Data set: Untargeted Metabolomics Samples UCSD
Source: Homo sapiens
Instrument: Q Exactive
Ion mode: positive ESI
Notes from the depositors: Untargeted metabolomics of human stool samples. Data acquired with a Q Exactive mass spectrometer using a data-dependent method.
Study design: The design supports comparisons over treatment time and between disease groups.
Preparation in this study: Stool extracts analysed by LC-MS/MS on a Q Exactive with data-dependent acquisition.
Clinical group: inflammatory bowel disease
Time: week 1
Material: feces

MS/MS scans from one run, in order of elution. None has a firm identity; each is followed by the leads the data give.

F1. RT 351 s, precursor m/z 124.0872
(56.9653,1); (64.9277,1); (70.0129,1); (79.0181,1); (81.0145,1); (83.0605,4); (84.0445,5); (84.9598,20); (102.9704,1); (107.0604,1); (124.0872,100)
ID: Ion formula probably C6H10N3+. This spectrum alone may not be enough to confirm it.

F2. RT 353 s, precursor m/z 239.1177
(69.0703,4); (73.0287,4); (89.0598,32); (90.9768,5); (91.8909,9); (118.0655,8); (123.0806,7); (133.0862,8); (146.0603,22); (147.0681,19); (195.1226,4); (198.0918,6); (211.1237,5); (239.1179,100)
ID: Ion formula probably C15H15N2O+. This spectrum alone may not be enough to confirm it. Estimated probability 0.84.
Fragment ions: 69.0703 C5H9+ loss of C10H6N2O; 118.0655 C8H8N+ loss of C7H7NO; 123.0806 C8H11O+ loss of C7H4N2; 146.0603 C9H8NO+ loss of C6H7N; 147.0681 C9H9NO+•; 198.0918 C13H12NO+ loss of C2H3N; 211.1237 C14H15N2+ loss of CO; 239.1179 C15H15N2O+ (precursor)

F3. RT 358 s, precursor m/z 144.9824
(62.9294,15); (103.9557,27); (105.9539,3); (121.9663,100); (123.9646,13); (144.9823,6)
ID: Likely inorganic or metal-containing ion. Estimated probability 0.80.

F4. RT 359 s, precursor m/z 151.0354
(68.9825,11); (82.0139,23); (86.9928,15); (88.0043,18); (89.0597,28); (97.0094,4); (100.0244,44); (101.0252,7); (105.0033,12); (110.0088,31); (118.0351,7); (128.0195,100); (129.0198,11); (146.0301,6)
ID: Likely magnesium adduct ion: MgC5H7N2O2+. Estimated probability 0.79.

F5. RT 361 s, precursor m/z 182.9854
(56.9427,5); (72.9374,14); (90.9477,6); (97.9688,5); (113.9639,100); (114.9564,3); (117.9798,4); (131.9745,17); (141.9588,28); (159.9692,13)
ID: Likely inorganic or metal-containing ion. Estimated probability 0.80.

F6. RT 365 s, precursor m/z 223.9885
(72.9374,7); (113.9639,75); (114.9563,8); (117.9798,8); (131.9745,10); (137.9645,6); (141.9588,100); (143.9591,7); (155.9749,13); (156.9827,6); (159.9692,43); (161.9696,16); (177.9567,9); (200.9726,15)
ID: Likely inorganic or metal-containing ion. Estimated probability 0.80.

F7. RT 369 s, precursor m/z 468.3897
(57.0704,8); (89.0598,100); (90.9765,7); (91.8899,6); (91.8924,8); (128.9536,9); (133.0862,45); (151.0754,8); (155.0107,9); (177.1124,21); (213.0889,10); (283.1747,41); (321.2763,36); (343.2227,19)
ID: [M+NH4]+ of C24H50O7; a weak lead is Hexaethylene glycol monododecyl ether, CCCCCCCCCCCCOCCOCCOCCOCCOCCOCCO or something close to it. Likely class: Organooxygen compounds. Estimated probability 0.52.
Fragment ions: 57.0704 C4H9+; 151.0754 C9H11O2+; 283.1747 C12H27O7+ loss of C12H27N
Chance of each structure for C24H50O7 [M+NH4]+: Hexaethylene glycol monododecyl ether, CCCCCCCCCCCCOCCOCCOCCOCCOCCOCCO, p=0.52; something else, p=0.48

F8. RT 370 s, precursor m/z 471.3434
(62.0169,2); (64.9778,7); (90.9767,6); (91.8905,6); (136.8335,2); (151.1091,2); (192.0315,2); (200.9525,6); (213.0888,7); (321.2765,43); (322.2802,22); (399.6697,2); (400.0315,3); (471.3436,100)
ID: Ion formula probably C28H48NaO4+. A better scan would help confirm this. Estimated probability 0.71.
Fragment ions: 151.1091 C8H16NaO+; 213.0888 C12H14NaO2+; 321.2765 C19H38NaO2+ loss of C9H10O2; 471.3436 C28H48NaO4+ (precursor)
